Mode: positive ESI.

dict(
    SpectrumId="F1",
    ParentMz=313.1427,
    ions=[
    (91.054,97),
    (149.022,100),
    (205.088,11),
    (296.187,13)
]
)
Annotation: Ion formula probably C19H21O4+. This scan alone may not settle the call. Observed at 5.3 min.

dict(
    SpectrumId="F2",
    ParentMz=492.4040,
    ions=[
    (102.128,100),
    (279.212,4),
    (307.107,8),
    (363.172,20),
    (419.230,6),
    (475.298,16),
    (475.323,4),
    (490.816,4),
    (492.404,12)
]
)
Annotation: Fragments with one fitting formula: 102.128 C6H16N+. Candidate ion formulas, none certain: C30H54NO4+, score 0.16. Observed at 5.4 min.

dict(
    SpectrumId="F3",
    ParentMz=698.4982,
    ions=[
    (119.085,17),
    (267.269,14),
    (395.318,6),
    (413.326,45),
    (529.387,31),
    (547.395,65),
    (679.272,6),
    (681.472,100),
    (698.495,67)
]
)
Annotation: Ion formula probably C42H68NO7+. Confidence 0.64. Observed at 5.9 min.
Peak formulas, by exact mass: 698.495 precursor | 681.472 C42H65O7+ (NH3 lost) | 529.387 C33H53O5+ | 413.326 C24H45O5+ | 267.269 C18H35O+ | 119.085 C9H11+
Ranked candidates for C42H64O7 [M+NH4]+: CCCCCCCCCCCCCCCCCC(=O)OCC(O)C1OC(c2ccc(C)c(C)c2)OC2COC(c3ccc(C)c(C)c3)OC21, p=23% | not listed, p=77%

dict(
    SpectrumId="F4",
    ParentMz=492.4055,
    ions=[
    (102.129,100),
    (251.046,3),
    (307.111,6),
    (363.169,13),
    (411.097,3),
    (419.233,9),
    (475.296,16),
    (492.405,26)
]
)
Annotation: Fragments with one fitting formula: 102.129 C6H16N+. Candidate ion formulas, none certain: C30H54NO4+, score 0.20. Observed at 6.0 min.

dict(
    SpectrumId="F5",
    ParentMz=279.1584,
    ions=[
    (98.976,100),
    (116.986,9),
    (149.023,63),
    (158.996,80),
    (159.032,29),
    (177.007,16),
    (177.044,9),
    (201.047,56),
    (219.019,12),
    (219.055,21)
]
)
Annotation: Probably not a sample metabolite as such: calcium adduct ion, CaC10H27N2O4+. Confidence 0.73. Observed at 6.0 min.

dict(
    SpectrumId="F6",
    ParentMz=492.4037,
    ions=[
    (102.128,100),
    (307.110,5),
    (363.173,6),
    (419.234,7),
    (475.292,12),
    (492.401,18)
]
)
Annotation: Fragments with one fitting formula: 102.128 C6H16N+. Candidate ion formulas, none certain: C30H54NO4+, score 0.44. Observed at 6.3 min.

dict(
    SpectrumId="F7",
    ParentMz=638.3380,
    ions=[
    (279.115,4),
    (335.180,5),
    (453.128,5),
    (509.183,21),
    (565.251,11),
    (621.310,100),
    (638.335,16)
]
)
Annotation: Ion formula probably C33H54NO7P2+. Confidence 0.59. Observed at 6.3 min.
Peak formulas, by exact mass: 638.335 precursor | 621.310 C33H51O7P2+ (NH3 lost) | 565.251 C29H43O7P2+ (C4H11N lost) | 509.183 C25H35O7P2+ | 335.180 C26H23+ | 279.115 C15H20O3P+
Ranked candidates for C33H50O7P2 [M+NH4]+: CC(C)(C)c1ccc(OP2OCC3(CO2)COP(=O)(Oc2ccc(C(C)(C)C)cc2C(C)(C)C)OC3)c(C(C)(C)C)c1, p=22% | not listed, p=78%

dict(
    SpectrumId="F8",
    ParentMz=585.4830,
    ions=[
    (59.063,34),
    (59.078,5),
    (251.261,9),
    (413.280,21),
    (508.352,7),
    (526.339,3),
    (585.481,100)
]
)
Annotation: Ion formula C33H65N2O6+; adduct and structure open. Another ion of the same compound would help confirm this. Observed at 6.7 min.

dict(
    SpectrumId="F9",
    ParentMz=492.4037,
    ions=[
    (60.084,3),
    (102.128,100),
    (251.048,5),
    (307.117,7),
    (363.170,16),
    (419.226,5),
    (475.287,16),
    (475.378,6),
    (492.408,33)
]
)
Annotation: Candidate ion formulas, none certain: C30H54NO4+, score 0.74. Under C30H54NO4+: fragments: 475.378 C30H51O4+, 102.128 C6H16N+. Observed at 6.8 min.

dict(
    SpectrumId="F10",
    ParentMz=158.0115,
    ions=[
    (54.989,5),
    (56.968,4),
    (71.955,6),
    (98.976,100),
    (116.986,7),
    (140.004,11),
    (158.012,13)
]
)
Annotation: Reads as inorganic or metal-containing ion. Confidence 0.80. Observed at 8.0 min.

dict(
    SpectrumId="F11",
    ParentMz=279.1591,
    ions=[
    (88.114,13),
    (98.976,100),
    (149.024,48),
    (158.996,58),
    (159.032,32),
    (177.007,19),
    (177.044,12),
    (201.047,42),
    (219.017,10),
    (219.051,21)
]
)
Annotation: Probably not a sample metabolite as such: calcium adduct ion, CaC10H27N2O4+. Confidence 0.73. Observed at 8.1 min.

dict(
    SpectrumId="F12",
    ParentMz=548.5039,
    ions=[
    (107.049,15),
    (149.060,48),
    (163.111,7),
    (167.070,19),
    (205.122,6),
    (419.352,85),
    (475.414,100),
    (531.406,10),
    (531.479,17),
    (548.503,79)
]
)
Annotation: [M+NH4]+ of C35H62O3; probably Irganox 1076, CCCCCCCCCCCCCCCCCCOC(=O)CCc1cc(C(C)(C)C)c(O)c(C(C)(C)C)c1 or a near isomer. Confidence 0.87. Observed at 8.5 min.
Peak formulas, by exact mass: 548.503 precursor | 531.479 C35H63O3+ (NH3 lost) | 475.414 C31H55O3+ (C4H11N lost) | 419.352 C27H47O3+ | 205.122 C13H17O2+ | 167.070 C9H11O3+ | 163.111 C11H15O+ | 149.060 C9H9O2+ | 107.049 C7H7O+
Ranked candidates for C35H62O3 [M+NH4]+: Irganox 1076, CCCCCCCCCCCCCCCCCCOC(=O)CCc1cc(C(C)(C)C)c(O)c(C(C)(C)C)c1, p=46% | octadecyl 3-(2,3-ditert-butyl-4-hydroxyphenyl)propanoate, CCCCCCCCCCCCCCCCCCOC(=O)CCc1ccc(O)c(C(C)(C)C)c1C(C)(C)C, p=3% | not listed, p=51%

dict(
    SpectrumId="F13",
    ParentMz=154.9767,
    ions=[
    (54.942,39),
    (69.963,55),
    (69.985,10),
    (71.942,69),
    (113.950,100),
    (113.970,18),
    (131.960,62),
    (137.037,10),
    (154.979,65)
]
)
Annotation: Reads as inorganic or metal-containing ion. Confidence 0.80. Observed at 9.7 min.

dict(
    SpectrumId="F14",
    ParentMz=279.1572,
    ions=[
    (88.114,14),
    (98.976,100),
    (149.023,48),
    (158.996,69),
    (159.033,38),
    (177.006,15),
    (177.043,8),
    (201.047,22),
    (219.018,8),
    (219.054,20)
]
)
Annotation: Probably not a sample metabolite as such: calcium adduct ion, CaC10H27N2O4+. Confidence 0.73. Observed at 10.7 min.

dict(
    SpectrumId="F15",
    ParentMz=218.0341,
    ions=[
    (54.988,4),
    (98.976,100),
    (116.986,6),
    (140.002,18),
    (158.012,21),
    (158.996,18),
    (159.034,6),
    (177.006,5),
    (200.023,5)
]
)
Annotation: Probably not a sample metabolite as such: calcium adduct ion, CaC6H12NO5+. Confidence 0.62. Observed at 18.1 min.

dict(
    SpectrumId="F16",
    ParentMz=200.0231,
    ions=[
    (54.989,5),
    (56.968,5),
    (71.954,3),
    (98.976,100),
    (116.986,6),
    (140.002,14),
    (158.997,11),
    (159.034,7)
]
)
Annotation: Probably not a sample metabolite as such: calcium adduct ion, CaC6H10NO4+. Confidence 0.80. Observed at 18.2 min.

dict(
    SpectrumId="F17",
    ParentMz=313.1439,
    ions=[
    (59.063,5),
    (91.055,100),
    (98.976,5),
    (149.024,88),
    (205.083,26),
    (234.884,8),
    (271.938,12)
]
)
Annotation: [M+H]+ of C19H20O4; probably Benzyl butyl phthalate, CCCCOC(=O)c1ccccc1C(=O)OCc1ccccc1 or a near isomer. Confidence 0.80. Observed at 18.2 min.
Peak formulas, by exact mass: 149.024 C8H5O3+ | 91.055 C7H7+
Ranked candidates for C19H20O4 [M+H]+: Benzyl butyl phthalate, CCCCOC(=O)c1ccccc1C(=O)OCc1ccccc1, p=44% | not listed, p=56%

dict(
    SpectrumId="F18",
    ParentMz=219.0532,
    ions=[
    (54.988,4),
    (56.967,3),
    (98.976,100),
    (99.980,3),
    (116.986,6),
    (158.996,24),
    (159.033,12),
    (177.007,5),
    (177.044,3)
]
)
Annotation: Reads as metal adduct ion. Confidence 0.60. Observed at 18.2 min.

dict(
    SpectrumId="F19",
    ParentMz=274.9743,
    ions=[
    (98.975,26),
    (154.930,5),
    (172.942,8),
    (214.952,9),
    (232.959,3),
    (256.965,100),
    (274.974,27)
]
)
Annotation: Reads as inorganic or metal-containing ion. Confidence 0.80. Observed at 18.4 min.

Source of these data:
Source: Homo sapiens
Run details: material: vitreous body; method: positive mode; clinical group: epiretinal membrane
Title: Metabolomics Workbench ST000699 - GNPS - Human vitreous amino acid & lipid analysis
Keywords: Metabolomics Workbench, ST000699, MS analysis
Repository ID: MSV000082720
